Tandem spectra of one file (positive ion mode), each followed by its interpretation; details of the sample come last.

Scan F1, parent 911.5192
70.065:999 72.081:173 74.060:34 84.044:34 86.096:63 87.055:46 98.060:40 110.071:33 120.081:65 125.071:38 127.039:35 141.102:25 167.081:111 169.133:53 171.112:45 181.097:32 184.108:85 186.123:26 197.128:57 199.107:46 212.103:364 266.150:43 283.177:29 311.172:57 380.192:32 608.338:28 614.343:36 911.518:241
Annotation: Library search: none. No confident formula. Low-mass fragments fit 169.133 C9H17N2O+, 167.081 C8H11N2O2+, 120.081 C8H10N+, 86.096 C5H12N+, 72.081 C4H10N+, 70.065 C4H8N+. Possible markers: 70.065 (proline immonium). tR 251 s.

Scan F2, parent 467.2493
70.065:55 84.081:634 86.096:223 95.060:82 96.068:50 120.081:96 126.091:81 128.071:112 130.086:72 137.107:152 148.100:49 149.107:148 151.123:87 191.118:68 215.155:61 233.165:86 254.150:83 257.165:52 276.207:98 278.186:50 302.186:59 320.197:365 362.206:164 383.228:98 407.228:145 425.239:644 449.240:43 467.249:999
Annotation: Tentative composition C22H35N4O7+. This scan alone may not settle the call. tR 251 s.
Peak formulas, by exact mass: 70.065: C4H8N+; 84.081: C5H10N+; 86.096: C5H12N+; 95.060: C5H7N2+; 120.081: C8H10N+; 126.091: C7H12NO+; 128.071: C6H10NO2+; 130.086: C6H12NO2+; 137.107: C8H13N2+; 149.107: C9H13N2+; 151.123: C9H15N2+; 191.118: C11H15N2O+; 215.155: C14H19N2+; 233.165: C14H21N2O+; 254.150: C12H20N3O3+; 257.165: C16H21N2O+; 276.207: C16H26N3O+ (loss of C6H9NO6); 278.186: C15H24N3O2+ (loss of C7H11NO5); 302.186: C17H24N3O2+ (loss of C5H11NO5); 320.197: C17H26N3O3+ (loss of C5H9NO4); 362.206: C19H28N3O4+ (loss of C3H7NO3); 383.228: C18H31N4O5+ (loss of C4H4O2); 407.228: C20H31N4O5+ (loss of C2H4O2); 425.239: C20H33N4O6+ (loss of C2H2O); 449.240: C22H33N4O6+ (loss of H2O); 467.249: C22H35N4O7+ (precursor)

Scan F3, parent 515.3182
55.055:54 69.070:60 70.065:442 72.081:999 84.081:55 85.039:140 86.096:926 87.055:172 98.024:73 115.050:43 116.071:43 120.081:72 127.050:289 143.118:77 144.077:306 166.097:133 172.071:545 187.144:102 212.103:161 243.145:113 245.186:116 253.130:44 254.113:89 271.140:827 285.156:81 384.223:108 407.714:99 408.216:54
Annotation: Likely formula C23H42N6O7 ([M+H]+, ion C23H43N6O7+). tR 256 s.
Peak formulas, by exact mass: 55.055: C4H7+; 69.070: C5H9+; 70.065: C4H8N+; 72.081: C4H10N+; 84.081: C5H10N+; 85.039: C3H5N2O+; 86.096: C5H12N+; 87.055: C3H7N2O+; 98.024: C4H4NO2+; 115.050: C4H7N2O2+; 116.071: C5H10NO2+; 120.081: C8H10N+; 127.050: C5H7N2O2+; 143.118: C7H15N2O+; 144.077: C5H10N3O2+; 166.097: C8H12N3O+; 172.071: C6H10N3O3+; 187.144: C9H19N2O2+; 212.103: C9H14N3O3+; 243.145: C10H19N4O3+; 245.186: C12H25N2O3+; 253.130: C11H17N4O3+; 254.113: C11H16N3O4+; 271.140: C11H19N4O4+; 285.156: C12H21N4O4+; 384.223: C17H30N5O5+ (loss of C6H13NO2)

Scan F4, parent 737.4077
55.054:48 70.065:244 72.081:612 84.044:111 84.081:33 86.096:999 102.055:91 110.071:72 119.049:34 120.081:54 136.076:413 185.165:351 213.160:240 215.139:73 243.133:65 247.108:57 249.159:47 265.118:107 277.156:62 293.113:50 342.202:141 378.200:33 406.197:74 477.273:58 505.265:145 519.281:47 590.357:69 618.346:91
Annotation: Likely formula C35H56N6O11 ([M+H]+, ion C35H57N6O11+). tR 253 s.
Peak formulas, by exact mass: 55.054: C4H7+; 70.065: C4H8N+; 72.081: C4H10N+; 84.044: C4H6NO+; 86.096: C5H12N+; 102.055: C4H8NO2+; 110.071: C5H8N3+; 120.081: C8H10N+; 136.076: C8H10NO+; 185.165: C10H21N2O+; 213.160: C11H21N2O2+; 215.139: C10H19N2O3+; 243.133: C11H19N2O4+; 247.108: C13H15N2O3+; 249.159: C14H21N2O2+; 277.156: C15H21N2O3+; 293.113: C14H17N2O5+; 342.202: C16H28N3O5+; 406.197: C20H28N3O6+

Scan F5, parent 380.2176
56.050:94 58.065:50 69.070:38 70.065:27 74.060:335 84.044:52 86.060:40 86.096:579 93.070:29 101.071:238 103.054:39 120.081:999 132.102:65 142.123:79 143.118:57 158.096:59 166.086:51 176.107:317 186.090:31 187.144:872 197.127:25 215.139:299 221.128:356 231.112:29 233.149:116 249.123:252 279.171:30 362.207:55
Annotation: Likely formula C19H29N3O5 ([M+H]+, ion C19H30N3O5+). Likely class: Polypeptides. tR 254 s.
Ranked candidates for C19H29N3O5 [M+H]+: Thr-Phe-Ile, CCC(C)C(NC(=O)C(Cc1ccccc1)NC(=O)C(N)C(C)O)C(=O)O 0.16; Thr-Phe-Leu, CC(C)CC(NC(=O)C(Cc1ccccc1)NC(=O)C(N)C(C)O)C(=O)O 0.05; other 0.79
Peak formulas, by exact mass: 56.050: C3H6N+; 58.065: C3H8N+; 74.060: C3H8NO+; 84.044: C4H6NO+; 86.096: C5H12N+; 101.071: C4H9N2O+; 120.081: C8H10N+; 132.102: C6H14NO2+; 142.123: C8H16NO+; 143.118: C7H15N2O+; 158.096: C11H12N+; 166.086: C9H12NO2+; 176.107: C11H14NO+; 187.144: C9H19N2O2+ (loss of C10H11NO3); 215.139: C10H19N2O3+ (loss of C9H11NO2); 221.128: C12H17N2O2+ (loss of C7H13NO3); 233.149: C10H21N2O4+ (loss of C9H9NO); 249.123: C13H17N2O3+ (loss of C6H13NO2); 362.207: C19H28N3O4+ (loss of H2O)

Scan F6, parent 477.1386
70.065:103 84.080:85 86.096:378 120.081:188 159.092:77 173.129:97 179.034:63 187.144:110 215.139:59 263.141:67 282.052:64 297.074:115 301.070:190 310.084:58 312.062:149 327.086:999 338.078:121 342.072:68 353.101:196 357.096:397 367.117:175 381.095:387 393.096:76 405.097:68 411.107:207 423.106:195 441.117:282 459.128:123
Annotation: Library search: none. Formula candidates: C16H25N6O9S+ (score 0.33, explains 100%). Neutral losses: H2O to 459.128, 2 H2O to 441.117, 3 H2O to 423.106, C6H12O6 to 297.074. Low-mass fragments fit 173.129 C8H17N2O2+, 159.092 C10H11N2+, 120.081 C8H10N+, 86.096 C5H12N+, 84.080 C5H10N+, 70.065 C4H8N+. Possible markers: 120.081 (phenylalanine immonium), 86.096 (leucine or isoleucine immonium). tR 255 s.

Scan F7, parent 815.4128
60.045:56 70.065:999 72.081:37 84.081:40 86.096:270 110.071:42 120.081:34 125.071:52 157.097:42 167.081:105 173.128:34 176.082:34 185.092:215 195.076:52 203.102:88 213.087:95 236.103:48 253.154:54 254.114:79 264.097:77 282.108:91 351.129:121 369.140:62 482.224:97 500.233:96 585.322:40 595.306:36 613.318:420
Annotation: Tentative composition C35H59N8O14+. Another ion of the same compound would help confirm this. tR 252 s.
Peak formulas, by exact mass: 60.045: C2H6NO+; 70.065: C4H8N+; 84.081: C5H10N+; 86.096: C5H12N+; 110.071: C5H8N3+; 125.071: C6H9N2O+; 157.097: C7H13N2O2+; 167.081: C8H11N2O2+; 185.092: C8H13N2O3+; 195.076: C9H11N2O3+; 203.102: C8H15N2O4+; 213.087: C9H13N2O4+; 236.103: C11H14N3O3+; 253.154: C13H21N2O3+; 264.097: C12H14N3O4+

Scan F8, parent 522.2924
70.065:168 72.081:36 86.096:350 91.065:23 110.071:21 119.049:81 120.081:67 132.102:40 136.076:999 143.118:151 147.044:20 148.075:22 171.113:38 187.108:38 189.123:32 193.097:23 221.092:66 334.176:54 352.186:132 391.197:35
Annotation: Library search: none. Formula candidates: C25H40N5O7+ (score 0.21, explains 97%). Low-mass fragments fit 143.118 C7H15N2O+, 136.076 C8H10NO+, 120.081 C8H10N+, 86.096 C5H12N+, 70.065 C4H8N+. Possible markers: 136.076 (tyrosine immonium), 86.096 (leucine or isoleucine immonium), 70.065 (proline immonium). tR 255 s.

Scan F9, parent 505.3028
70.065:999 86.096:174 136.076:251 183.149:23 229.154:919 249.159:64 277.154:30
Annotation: [M+H]+ of C26H40N4O6; a weak lead is CCC(C)C(NC(=O)C1CCCN1C(=O)C(NC(=O)C(N)Cc1ccc(O)cc1)C(C)CC)C(=O)O or something close to it. tR 257 s.
Peak formulas, by exact mass: 70.065: C4H8N+; 86.096: C5H12N+; 136.076: C8H10NO+; 229.154: C11H21N2O3+; 249.159: C14H21N2O2+

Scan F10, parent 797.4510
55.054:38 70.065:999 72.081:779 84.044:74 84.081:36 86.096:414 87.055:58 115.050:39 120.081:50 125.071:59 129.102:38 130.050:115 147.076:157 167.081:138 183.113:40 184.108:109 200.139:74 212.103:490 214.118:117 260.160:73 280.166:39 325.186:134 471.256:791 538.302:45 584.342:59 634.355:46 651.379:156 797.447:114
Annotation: Likely formula C35H60N10O11 ([M+H]+, ion C35H61N10O11+). Likely class: Polypeptides. tR 252 s.
Peak formulas, by exact mass: 70.065: C4H8N+; 72.081: C4H10N+; 84.044: C4H6NO+; 86.096: C5H12N+; 87.055: C3H7N2O+; 120.081: C8H10N+; 125.071: C6H9N2O+; 130.050: C5H8NO3+; 147.076: C5H11N2O3+; 167.081: C8H11N2O2+; 184.108: C8H14N3O2+; 200.139: C9H18N3O2+; 212.103: C9H14N3O3+; 214.118: C9H16N3O3+; 260.160: C11H22N3O4+; 634.355: C30H48N7O8+ (loss of C5H13N3O3); 797.447: C35H61N10O11+ (precursor)

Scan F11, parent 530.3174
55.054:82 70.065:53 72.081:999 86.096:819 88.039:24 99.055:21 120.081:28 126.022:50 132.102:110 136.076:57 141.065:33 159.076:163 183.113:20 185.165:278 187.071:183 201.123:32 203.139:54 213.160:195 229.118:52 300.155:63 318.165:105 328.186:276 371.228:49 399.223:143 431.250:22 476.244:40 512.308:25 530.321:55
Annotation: Likely formula C24H43N5O8 ([M+H]+, ion C24H44N5O8+). tR 251 s.
Peak formulas, by exact mass: 55.054: C4H7+; 70.065: C4H8N+; 72.081: C4H10N+; 86.096: C5H12N+; 132.102: C6H14NO2+; 136.076: C8H10NO+; 159.076: C6H11N2O3+; 185.165: C10H21N2O+; 187.071: C7H11N2O4+; 203.139: C9H19N2O3+; 213.160: C11H21N2O2+; 229.118: C10H17N2O4+; 300.155: C13H22N3O5+; 318.165: C13H24N3O6+; 328.186: C15H26N3O5+; 371.228: C17H31N4O5+ (loss of C7H13NO3); 399.223: C18H31N4O6+ (loss of C6H13NO2); 530.321: C24H44N5O8+ (precursor)

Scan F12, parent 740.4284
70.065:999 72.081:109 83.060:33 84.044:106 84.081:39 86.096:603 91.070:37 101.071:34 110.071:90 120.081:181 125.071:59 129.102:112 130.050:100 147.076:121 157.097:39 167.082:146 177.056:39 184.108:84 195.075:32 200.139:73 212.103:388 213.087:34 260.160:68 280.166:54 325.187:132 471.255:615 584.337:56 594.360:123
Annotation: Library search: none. No confident formula. Low-mass fragments fit 167.082 C8H11N2O2+, 147.076 C5H11N2O3+, 130.050 C5H8NO3+, 129.102 C6H13N2O+, 125.071 C6H9N2O+, 120.081 C8H10N+, 110.071 C5H8N3+, 86.096 C5H12N+, 84.044 C4H6NO+, 72.081 C4H10N+, 70.065 C4H8N+. Possible markers: 120.081 (phenylalanine immonium), 86.096 (leucine or isoleucine immonium), 70.065 (proline immonium). tR 254 s.

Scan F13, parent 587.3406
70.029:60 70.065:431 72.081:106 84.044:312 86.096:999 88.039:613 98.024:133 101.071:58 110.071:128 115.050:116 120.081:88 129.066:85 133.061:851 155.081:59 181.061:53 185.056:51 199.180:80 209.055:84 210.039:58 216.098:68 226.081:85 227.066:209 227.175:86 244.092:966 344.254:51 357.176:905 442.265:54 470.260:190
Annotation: Likely formula C26H46N6O9 ([M+H]+, ion C26H47N6O9+). This scan alone may not settle the call. tR 255 s.
Peak formulas, by exact mass: 70.029: C3H4NO+; 70.065: C4H8N+; 72.081: C4H10N+; 84.044: C4H6NO+; 86.096: C5H12N+; 88.039: C3H6NO2+; 98.024: C4H4NO2+; 101.071: C4H9N2O+; 110.071: C5H8N3+; 115.050: C4H7N2O2+; 120.081: C8H10N+; 129.066: C5H9N2O2+; 133.061: C4H9N2O3+; 155.081: C7H11N2O2+; 181.061: C8H9N2O3+; 199.180: C11H23N2O+; 209.055: C9H9N2O4+; 210.039: C9H8NO5+; 216.098: C8H14N3O4+; 226.081: C9H12N3O4+; 227.066: C9H11N2O5+; 227.175: C12H23N2O2+; 244.092: C9H14N3O5+; 344.254: C17H34N3O4+; 357.176: C15H25N4O6+; 442.265: C20H36N5O6+ (loss of C6H11NO3); 470.260: C21H36N5O7+ (loss of C5H11NO2)

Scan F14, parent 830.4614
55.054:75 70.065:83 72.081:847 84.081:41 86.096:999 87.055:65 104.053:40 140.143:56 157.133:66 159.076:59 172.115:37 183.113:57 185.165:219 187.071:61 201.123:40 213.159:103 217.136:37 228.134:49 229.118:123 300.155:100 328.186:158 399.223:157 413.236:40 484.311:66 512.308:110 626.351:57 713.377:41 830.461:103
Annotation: Likely formula C36H63N9O13 ([M+H]+, ion C36H64N9O13+). Likely class: Carboxylic acids and derivatives. tR 255 s.
Peak formulas, by exact mass: 55.054: C4H7+; 70.065: C4H8N+; 72.081: C4H10N+; 84.081: C5H10N+; 86.096: C5H12N+; 87.055: C3H7N2O+; 140.143: C9H18N+; 157.133: C8H17N2O+; 159.076: C6H11N2O3+; 183.113: C9H15N2O2+; 185.165: C10H21N2O+; 187.071: C7H11N2O4+; 213.159: C11H21N2O2+; 228.134: C10H18N3O3+; 229.118: C10H17N2O4+; 300.155: C13H22N3O5+; 328.186: C15H26N3O5+; 830.461: C36H64N9O13+ (precursor)

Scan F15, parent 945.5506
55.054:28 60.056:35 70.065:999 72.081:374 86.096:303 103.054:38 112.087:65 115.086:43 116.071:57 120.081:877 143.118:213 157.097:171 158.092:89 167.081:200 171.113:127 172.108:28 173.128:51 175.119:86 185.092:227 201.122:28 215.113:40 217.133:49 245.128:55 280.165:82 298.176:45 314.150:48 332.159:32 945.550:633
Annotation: Tentative composition C44H73N12O11+. Likely class: Polypeptides. tR 254 s.
Peak formulas, by exact mass: 70.065: C4H8N+; 72.081: C4H10N+; 86.096: C5H12N+; 112.087: C5H10N3+; 115.086: C5H11N2O+; 116.071: C5H10NO2+; 120.081: C8H10N+; 143.118: C7H15N2O+; 157.097: C7H13N2O2+; 158.092: C6H12N3O2+; 167.081: C8H11N2O2+; 171.113: C8H15N2O2+; 173.128: C8H17N2O2+; 175.119: C6H15N4O2+; 185.092: C8H13N2O3+; 217.133: C13H17N2O+; 245.128: C14H17N2O2+; 280.165: C14H22N3O3+; 314.150: C17H20N3O3+; 945.550: C44H73N12O11+ (precursor)

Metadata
Source: Mus musculus
MS platform: Q Exactive
Preparation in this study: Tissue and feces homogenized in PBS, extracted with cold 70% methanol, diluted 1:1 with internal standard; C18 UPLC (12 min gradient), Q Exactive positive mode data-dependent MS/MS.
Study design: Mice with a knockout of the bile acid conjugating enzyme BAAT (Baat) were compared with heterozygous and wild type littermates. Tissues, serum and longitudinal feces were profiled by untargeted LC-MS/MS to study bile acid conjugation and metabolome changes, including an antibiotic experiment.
Run details: extract: 70% methanol; material: cecum
Data set: BAAT knockout mouse metabolome
